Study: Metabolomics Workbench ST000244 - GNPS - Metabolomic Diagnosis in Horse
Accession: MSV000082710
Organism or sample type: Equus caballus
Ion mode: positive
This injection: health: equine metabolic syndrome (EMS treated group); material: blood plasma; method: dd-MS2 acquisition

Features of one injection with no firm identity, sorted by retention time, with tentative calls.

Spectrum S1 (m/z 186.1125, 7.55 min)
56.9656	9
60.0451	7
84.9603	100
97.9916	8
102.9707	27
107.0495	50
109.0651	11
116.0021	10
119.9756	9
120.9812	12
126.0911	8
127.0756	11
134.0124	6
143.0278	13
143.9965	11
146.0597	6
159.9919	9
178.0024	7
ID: Best ion formula, uncertain: C9H16NO3+. Much of the strong signal is not assigned to this ion.

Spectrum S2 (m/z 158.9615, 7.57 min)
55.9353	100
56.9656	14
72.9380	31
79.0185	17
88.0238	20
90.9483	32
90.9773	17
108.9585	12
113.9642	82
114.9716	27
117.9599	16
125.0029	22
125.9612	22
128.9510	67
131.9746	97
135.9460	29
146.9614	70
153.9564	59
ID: Reads as inorganic or metal-containing ion. Estimated probability 0.80.

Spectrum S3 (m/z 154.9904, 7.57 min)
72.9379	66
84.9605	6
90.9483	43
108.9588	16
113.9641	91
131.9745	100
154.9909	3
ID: Reads as inorganic or metal-containing ion. Estimated probability 0.80.

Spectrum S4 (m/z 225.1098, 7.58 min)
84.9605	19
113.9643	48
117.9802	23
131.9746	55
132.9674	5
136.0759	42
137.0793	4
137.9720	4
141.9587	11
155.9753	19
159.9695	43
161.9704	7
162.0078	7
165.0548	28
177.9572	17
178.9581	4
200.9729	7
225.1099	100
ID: Best ion formula, uncertain: C10H18NaO4+. This spectrum alone may not be enough to confirm it. Much of the strong signal is not assigned to this ion.

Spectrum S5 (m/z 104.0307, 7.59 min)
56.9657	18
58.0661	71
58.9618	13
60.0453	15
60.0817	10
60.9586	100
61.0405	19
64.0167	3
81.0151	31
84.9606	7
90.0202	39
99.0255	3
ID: Unknown.

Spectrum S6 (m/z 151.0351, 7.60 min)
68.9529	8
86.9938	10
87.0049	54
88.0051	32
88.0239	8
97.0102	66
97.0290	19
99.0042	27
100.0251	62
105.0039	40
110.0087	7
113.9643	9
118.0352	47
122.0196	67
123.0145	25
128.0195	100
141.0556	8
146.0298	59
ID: Likely magnesium adduct ion: MgC5H7N2O2+. Estimated probability 0.72.

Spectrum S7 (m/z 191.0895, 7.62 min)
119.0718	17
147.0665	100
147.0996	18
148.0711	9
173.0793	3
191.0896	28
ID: Reads as siloxane background ion. Estimated probability 0.95.

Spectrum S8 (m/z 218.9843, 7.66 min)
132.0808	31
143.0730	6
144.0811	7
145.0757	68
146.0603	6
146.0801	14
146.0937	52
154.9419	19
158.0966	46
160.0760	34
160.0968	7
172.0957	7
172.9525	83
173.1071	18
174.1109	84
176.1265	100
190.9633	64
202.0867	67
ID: Reads as inorganic or metal-containing ion. A better scan would help confirm this. Estimated probability 0.78.

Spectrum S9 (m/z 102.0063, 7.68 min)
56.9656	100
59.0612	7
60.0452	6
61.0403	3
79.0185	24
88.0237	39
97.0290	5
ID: By mass alone: 79.0185 C5H3O+.

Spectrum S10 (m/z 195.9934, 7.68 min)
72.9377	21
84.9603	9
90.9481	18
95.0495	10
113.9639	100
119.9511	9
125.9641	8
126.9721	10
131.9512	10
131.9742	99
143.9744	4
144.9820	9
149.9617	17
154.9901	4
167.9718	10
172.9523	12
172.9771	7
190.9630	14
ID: Reads as inorganic or metal-containing ion. Estimated probability 0.80.

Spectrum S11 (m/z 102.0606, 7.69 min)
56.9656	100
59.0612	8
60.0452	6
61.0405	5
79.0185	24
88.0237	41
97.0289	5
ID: Unassigned.

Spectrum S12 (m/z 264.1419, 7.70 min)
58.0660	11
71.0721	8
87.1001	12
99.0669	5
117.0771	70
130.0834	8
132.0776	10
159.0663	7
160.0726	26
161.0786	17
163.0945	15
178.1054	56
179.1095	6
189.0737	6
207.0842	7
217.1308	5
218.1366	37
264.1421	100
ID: Neutral losses: CH2O2 to 218.1366. By mass alone: 58.0660 C3H8N+.

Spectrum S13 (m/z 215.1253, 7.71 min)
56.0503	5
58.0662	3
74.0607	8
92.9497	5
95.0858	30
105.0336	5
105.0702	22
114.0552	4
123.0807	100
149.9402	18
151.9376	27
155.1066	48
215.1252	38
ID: Formula candidates: C9H20NaO4+ (59% of fragment height). The first would be C9H20O4 as [M+Na]+. Assuming C9H20NaO4+: main product ions: 155.1066 C9H15O2+, 123.0807 C8H11O+, 105.0702 C8H9+, 95.0858 C7H11+.

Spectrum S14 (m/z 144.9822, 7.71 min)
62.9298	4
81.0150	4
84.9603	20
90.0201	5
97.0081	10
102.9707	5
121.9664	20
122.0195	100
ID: Reads as inorganic or metal-containing ion. Estimated probability 0.80.

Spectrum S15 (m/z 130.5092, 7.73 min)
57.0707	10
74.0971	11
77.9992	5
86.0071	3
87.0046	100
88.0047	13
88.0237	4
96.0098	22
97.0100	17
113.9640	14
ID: Unknown.

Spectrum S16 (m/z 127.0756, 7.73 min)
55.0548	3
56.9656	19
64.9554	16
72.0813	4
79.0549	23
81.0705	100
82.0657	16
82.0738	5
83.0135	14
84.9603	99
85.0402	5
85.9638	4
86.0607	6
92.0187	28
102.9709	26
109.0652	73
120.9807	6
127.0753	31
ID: Ion C7H11O2+, likely [M+H]+ of C7H10O2; structure open. Estimated probability 0.83.
Peak assignments: m/z 127.0753 C7H11O2+ (precursor) | m/z 109.0652 C7H9O+ (H2O lost) | m/z 83.0135 C4H3O2+ (C3H8 lost) | m/z 81.0705 C6H9+ (CH2O2 lost) | m/z 79.0549 C6H7+ (CH4O2 lost)
Chance of each structure for C7H10O2 [M+H]+: CC1CC(C)C(=O)C1=O 0.34 | 1-Cyclohexene-1-carboxylic acid, O=C(O)C1=CCCCC1 0.04 | CCC1=C(O)C(=O)CC1 0.04 | 3-Methyl-1,2-cyclohexanedione, CC1CCCC(=O)C1=O 0.03 | none of these 0.55

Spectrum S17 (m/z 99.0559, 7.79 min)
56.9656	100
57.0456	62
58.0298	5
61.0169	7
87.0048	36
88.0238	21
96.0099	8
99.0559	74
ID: Best ion formula, uncertain: C4H7N2O+. This spectrum alone may not be enough to confirm it.

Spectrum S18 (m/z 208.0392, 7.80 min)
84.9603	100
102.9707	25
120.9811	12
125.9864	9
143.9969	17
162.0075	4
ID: Likely calcium adduct ion: CaC7H10N3O2+. Estimated probability 0.80.

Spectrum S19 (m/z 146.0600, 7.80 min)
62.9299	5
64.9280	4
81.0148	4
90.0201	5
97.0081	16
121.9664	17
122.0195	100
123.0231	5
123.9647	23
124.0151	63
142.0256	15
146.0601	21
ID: Best ion formula, uncertain: C9H8NO+. May be an in-source fragment. Much of the strong signal is not assigned to this ion.

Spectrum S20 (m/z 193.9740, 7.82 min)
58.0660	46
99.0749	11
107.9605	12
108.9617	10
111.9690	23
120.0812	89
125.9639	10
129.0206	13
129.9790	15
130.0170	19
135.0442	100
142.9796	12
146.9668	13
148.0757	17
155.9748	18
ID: Unassigned.

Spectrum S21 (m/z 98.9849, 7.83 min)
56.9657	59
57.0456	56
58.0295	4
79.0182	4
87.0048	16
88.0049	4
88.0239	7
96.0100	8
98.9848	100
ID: Best ion formula, uncertain: C2H4KO2+. This spectrum alone may not be enough to confirm it.

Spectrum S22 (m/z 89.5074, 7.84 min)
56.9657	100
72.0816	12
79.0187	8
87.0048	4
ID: Unknown.

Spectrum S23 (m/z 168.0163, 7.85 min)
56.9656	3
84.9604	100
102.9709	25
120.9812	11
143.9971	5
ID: Reads as inorganic or metal-containing ion. Estimated probability 0.80.

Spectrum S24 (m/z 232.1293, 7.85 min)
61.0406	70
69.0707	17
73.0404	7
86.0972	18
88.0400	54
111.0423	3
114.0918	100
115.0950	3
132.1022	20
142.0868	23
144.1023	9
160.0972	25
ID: Best ion formula, uncertain: C9H18N3O4+. Estimated probability 0.59.
Peak assignments: m/z 160.0972 C7H14NO3+ (C2H4N2O lost) | m/z 144.1023 C7H14NO2+ (C2H4N2O2 lost) | m/z 142.0868 C7H12NO2+ (C2H6N2O2 lost) | m/z 132.1022 C6H14NO2+ (C3H4N2O2 lost) | m/z 114.0918 C6H12NO+ (C3H6N2O3 lost) | m/z 88.0400 C3H6NO2+ (C6H12N2O2 lost) | m/z 86.0972 C5H12N+ (C4H6N2O4 lost) | m/z 73.0404 C2H5N2O+ (C7H13NO3 lost) | m/z 69.0707 C5H9+ (C4H9N3O4 lost)

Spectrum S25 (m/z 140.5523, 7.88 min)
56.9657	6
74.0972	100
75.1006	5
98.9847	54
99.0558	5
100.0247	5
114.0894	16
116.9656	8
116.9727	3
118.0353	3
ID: Unknown.
